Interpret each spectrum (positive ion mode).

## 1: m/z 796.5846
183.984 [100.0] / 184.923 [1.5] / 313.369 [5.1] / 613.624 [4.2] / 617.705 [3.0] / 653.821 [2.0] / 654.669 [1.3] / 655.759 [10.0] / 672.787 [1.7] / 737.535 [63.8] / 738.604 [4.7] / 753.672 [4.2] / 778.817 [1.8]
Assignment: Best ion formula, uncertain: C45H83NO8P+. Some main peaks are unassigned, so the spectrum may be mixed. RT 54.7 min.

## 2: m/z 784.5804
95.085 [1.5] / 125.000 [3.5] / 146.982 [45.7] C2H5NaO4P+ / 184.074 [100.0] / 185.077 [1.2] / 239.238 [1.3] / 441.238 [2.9] / 578.523 [1.3] / 579.534 [23.4] / 600.504 [1.5] / 601.517 [19.2] / 725.508 [4.1] C39H75NaO8P+ loss of C3H9N
Assignment: Best ion formula, uncertain: C42H84NNaO8P+. Likely class: Glycerophospholipids. Estimated probability 0.63. RT 62.3 min.

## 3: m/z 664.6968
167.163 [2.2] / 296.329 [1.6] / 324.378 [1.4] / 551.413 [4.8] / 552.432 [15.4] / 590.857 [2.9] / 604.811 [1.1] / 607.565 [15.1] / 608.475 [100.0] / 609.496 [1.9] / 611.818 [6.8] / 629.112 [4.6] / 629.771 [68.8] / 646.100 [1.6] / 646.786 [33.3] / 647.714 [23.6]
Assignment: Best ion formula, uncertain: C44H90NO2+. A better scan would help confirm this. Some main peaks are unassigned, so the spectrum may be mixed. RT 68.2 min.

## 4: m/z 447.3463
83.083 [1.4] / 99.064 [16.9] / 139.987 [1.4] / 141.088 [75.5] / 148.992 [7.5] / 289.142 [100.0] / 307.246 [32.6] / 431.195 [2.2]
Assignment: Best ion formula, uncertain: C28H47O4+. Some main peaks are unassigned, so the spectrum may be mixed. RT 56.2 min.

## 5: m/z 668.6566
95.085 [3.4] / 97.101 [1.9] / 109.101 [2.8] / 123.117 [2.0] / 135.117 [1.5] / 252.269 [6.7] C17H34N+ / 264.269 [49.5] C18H34N+ / 265.252 [16.9] C18H33O+ / 270.279 [2.6] / 282.279 [69.2] C18H36NO+ / 283.264 [7.4] C18H35O2+ / 300.290 [69.8] C18H38NO2+ / 311.294 [6.9] C20H39O2+ / 318.300 [27.4] C18H40NO3+ / 368.389 [21.7] C24H50NO+ / 614.618 [2.1] / 632.635 [24.2] C42H82NO2+ loss of 2 H2O / 650.645 [100.0] C42H84NO3+ loss of H2O
Assignment: Likely the lipid Cer 42:0;O3 (C42H85NO4, [M+H]+). Estimated probability 0.72. RT 64.7 min.

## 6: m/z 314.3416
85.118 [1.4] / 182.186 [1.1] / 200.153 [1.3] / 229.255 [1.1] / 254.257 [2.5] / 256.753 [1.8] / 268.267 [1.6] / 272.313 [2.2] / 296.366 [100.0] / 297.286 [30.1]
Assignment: Best ion formula, uncertain: C20H44NO+. Some main peaks are unassigned, so the spectrum may be mixed. RT 50.9 min.

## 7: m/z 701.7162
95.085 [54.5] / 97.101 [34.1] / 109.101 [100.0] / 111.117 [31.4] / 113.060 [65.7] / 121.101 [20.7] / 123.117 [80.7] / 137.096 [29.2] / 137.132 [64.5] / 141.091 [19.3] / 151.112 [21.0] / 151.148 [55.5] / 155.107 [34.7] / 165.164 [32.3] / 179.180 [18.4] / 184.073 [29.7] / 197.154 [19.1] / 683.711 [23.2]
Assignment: Ranked ion formulas (unconfirmed): C48H93O2+ (91% of fragment height). Under C48H93O2+: main product ions: 197.154 C12H21O2+, 179.180 C13H23+, 165.164 C12H21+, 155.107 C9H15O2+, 151.148 C11H19+, 151.112 C10H15O+, 141.091 C8H13O2+, 137.132 C10H17+, 137.096 C9H13O+, 123.117 C9H15+, 121.101 C9H13+, 113.060 C6H9O2+, 111.117 C8H15+, 109.101 C8H13+, 97.101 C7H13+, 95.085 C7H11+. RT 69.3 min.

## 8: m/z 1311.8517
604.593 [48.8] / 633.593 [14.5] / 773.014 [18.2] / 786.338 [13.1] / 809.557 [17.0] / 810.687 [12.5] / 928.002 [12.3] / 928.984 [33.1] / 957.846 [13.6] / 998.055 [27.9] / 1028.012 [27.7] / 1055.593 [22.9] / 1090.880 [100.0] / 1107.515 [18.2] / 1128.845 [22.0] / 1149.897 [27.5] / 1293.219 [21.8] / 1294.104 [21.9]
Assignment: Best ion formula, uncertain: C66H123N2O23+. Some main peaks are unassigned, so the spectrum may be mixed. RT 58.1 min.

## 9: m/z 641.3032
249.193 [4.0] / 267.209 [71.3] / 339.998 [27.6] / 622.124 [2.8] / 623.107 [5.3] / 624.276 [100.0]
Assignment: Mass differences fit NH3 to 624.276. Ranked ion formulas (unconfirmed): C32H46N2NaO10+ (87% of fragment height); C35H43F2N2O7+ (87% of fragment height). RT 52.6 min.

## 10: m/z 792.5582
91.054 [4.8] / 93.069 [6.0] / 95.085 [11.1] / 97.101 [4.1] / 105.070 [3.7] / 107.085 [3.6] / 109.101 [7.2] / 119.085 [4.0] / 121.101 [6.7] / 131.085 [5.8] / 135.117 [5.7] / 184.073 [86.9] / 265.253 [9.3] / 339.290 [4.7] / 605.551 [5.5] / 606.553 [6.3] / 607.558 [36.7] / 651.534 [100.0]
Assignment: Fragments with one fitting formula: 135.117 C10H15+, 131.085 C10H11+, 121.101 C9H13+, 109.101 C8H13+, 95.085 C7H11+, 93.069 C7H9+. RT 54.6 min.

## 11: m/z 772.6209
183.976 [100.0] / 309.252 [28.9] / 504.391 [4.8] / 508.397 [1.8] / 532.361 [1.4] / 631.613 [7.6] C39H84O3P+ / 640.769 [2.1] / 641.829 [4.9] / 712.570 [3.6] / 713.772 [2.5] / 729.679 [2.3] / 753.970 [2.4] / 754.800 [9.8] / 755.655 [3.7] / 763.041 [1.3]
Assignment: A weak lead: PC 36:0, C44H88NO8P, [M+H-H2O]+. Estimated probability 0.60. RT 64.7 min.

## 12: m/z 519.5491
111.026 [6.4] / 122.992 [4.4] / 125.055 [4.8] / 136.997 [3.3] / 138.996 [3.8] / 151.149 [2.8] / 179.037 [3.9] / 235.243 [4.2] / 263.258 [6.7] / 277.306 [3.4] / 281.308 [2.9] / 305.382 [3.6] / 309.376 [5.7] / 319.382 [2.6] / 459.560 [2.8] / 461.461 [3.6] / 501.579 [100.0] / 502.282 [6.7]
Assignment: Best ion formula, uncertain: C36H71O+. A better scan would help confirm this. Some main peaks are unassigned, so the spectrum may be mixed. RT 70.6 min.

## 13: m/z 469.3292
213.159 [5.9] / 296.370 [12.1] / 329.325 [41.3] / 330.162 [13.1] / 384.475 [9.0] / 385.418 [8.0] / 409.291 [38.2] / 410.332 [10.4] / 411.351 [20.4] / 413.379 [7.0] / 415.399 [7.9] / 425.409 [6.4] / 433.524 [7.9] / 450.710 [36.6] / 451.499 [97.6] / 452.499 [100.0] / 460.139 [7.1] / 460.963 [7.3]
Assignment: Best ion formula, uncertain: C28H46NaO4+. This ion alone may not settle the call. RT 67.1 min.

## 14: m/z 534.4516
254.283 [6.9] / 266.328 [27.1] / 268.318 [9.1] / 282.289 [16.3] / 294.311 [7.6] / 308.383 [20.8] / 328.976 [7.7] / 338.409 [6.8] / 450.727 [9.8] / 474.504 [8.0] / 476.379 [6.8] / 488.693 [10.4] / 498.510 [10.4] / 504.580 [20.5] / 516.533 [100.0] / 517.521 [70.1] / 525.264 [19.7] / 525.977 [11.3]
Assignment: Best ion formula, uncertain: C33H60NO4+. RT 67.1 min.

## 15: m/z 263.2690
132.138 [100.0] C7H18NO+ / 146.154 [2.3] / 220.975 [8.3] / 222.977 [22.7] / 245.224 [1.3]
Assignment: Best ion formula, uncertain: C14H35N2O2+. Estimated probability 0.81. RT 68.1 min.

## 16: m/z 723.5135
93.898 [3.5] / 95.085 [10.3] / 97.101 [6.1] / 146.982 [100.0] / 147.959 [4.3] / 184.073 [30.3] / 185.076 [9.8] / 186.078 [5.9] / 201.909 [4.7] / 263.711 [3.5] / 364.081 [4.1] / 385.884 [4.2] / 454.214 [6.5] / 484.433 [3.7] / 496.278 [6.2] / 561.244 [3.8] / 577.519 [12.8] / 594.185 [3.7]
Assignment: Fragments with one fitting formula: 97.101 C7H13+, 95.085 C7H11+. RT 60.1 min.

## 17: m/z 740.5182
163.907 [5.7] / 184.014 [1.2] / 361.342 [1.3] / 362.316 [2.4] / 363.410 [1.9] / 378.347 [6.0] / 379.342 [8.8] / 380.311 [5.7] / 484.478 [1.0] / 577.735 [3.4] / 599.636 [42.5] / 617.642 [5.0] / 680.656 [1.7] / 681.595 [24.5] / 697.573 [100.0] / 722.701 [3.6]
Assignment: Ion formula C39H76NNaO8P+; adduct and structure open. A better scan would help confirm this. Some main peaks are unassigned, so the spectrum may be mixed. RT 56.8 min.

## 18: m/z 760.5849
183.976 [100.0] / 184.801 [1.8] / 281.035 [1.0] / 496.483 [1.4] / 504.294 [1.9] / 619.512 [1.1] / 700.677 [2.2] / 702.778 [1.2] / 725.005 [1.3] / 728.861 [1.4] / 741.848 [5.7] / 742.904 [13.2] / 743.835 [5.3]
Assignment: Best ion formula, uncertain: C42H83NO8P+. A better scan would help confirm this. Estimated probability 0.81. RT 70.1 min.

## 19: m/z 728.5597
339.327 [20.0] C22H43O2+ / 364.306 [3.1] / 365.351 [1.0] / 390.339 [100.0] / 392.333 [3.1] / 587.628 [1.2] / 669.565 [1.3] / 710.644 [11.5]
Assignment: Best ion formula, uncertain: C41H79NO7P+. Likely class: Glycerophospholipids. A better scan would help confirm this. Estimated probability 0.89. RT 59.0 min.

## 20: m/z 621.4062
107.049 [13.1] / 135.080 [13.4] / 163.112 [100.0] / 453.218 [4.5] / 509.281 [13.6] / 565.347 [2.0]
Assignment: Fragments with one fitting formula: 163.112 C11H15O+, 135.080 C9H11O+, 107.049 C7H7O+. Ranked ion formulas (unconfirmed): C29H57N4O10+ (94% of fragment height). RT 50.3 min.

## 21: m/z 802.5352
91.054 [3.1] / 93.069 [2.5] / 95.085 [4.9] C7H11+ / 105.070 [2.6] / 109.101 [2.9] / 119.085 [2.9] / 121.101 [3.1] / 131.085 [3.0] / 146.982 [100.0] C2H5NaO4P+ / 184.073 [23.4] / 311.258 [4.1] C19H35O3+ / 313.274 [9.6] C19H37O3+ / 441.237 [3.0] / 444.219 [2.7] / 487.222 [4.2] C25H37NaO6P+ / 489.237 [2.8] / 597.488 [12.9] / 619.469 [60.4]
Assignment: Ion formula C44H78NNaO8P+; adduct and structure open. Likely class: Glycerophospholipids. Estimated probability 0.92. RT 51.5 min.

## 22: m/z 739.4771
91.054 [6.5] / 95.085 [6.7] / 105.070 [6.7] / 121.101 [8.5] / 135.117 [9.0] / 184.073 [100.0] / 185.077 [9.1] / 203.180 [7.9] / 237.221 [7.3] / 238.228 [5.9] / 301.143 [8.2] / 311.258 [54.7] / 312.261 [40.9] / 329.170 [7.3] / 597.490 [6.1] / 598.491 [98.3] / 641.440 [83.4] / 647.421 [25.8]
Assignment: Fragments with one fitting formula: 135.117 C10H15+, 121.101 C9H13+, 105.070 C8H9+, 95.085 C7H11+, 91.054 C7H7+. RT 50.6 min.

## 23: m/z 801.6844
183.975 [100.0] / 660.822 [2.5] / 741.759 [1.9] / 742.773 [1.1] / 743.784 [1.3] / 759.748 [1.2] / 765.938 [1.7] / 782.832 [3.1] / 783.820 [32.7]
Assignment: Best ion formula, uncertain: C46H94N2O6P+. RT 66.6 min.

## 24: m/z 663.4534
439.203 [15.6] C26H32O4P+ / 495.266 [100.0] C30H40O4P+ / 551.329 [60.7] C34H48O4P+ / 607.391 [19.7] C38H56O4P+ loss of C4H8 / 663.454 [10.3] precursor
Assignment: [M+H]+ of C42H63O4P, probably Tris(2,4-di-tert-butylphenyl)phosphate, CC(C)(C)c1ccc(OP(=O)(Oc2ccc(C(C)(C)C)cc2C(C)(C)C)Oc2ccc(C(C)(C)C)cc2C(C)(C)C)c(C(C)(C)C)c1. Likely class: Organic phosphoric acids and derivatives. Estimated probability 0.80. RT 62.1 min.
Structure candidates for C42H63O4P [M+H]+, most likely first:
  Tris(2,4-di-tert-butylphenyl)phosphate, CC(C)(C)c1ccc(OP(=O)(Oc2ccc(C(C)(C)C)cc2C(C)(C)C)Oc2ccc(C(C)(C)C)cc2C(C)(C)C)c(C(C)(C)C)c1 0.80
  tris(3,5-ditert-butylphenyl) phosphate, CC(C)(C)c1cc(OP(=O)(Oc2cc(C(C)(C)C)cc(C(C)(C)C)c2)Oc2cc(C(C)(C)C)cc(C(C)(C)C)c2)cc(C(C)(C)C)c1 0.04
  other 0.16

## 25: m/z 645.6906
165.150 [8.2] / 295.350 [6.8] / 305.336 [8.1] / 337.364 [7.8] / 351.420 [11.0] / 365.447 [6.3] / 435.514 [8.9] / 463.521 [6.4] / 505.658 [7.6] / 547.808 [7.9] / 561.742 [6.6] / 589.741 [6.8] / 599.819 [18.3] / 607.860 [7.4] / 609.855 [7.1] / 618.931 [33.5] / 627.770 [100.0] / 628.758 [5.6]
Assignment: Likely inorganic or metal-containing ion. Estimated probability 0.65. RT 71.2 min.

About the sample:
Sample origin: Homo sapiens
Acquired on: LTQ Orbitrap Velos
Study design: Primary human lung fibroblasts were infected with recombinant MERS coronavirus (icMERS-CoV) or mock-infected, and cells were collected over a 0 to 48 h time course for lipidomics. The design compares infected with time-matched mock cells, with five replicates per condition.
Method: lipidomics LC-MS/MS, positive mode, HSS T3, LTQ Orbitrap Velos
Material: primary lung fibroblasts
Treatment: mock infection (no virus)
Time: 0 h
Data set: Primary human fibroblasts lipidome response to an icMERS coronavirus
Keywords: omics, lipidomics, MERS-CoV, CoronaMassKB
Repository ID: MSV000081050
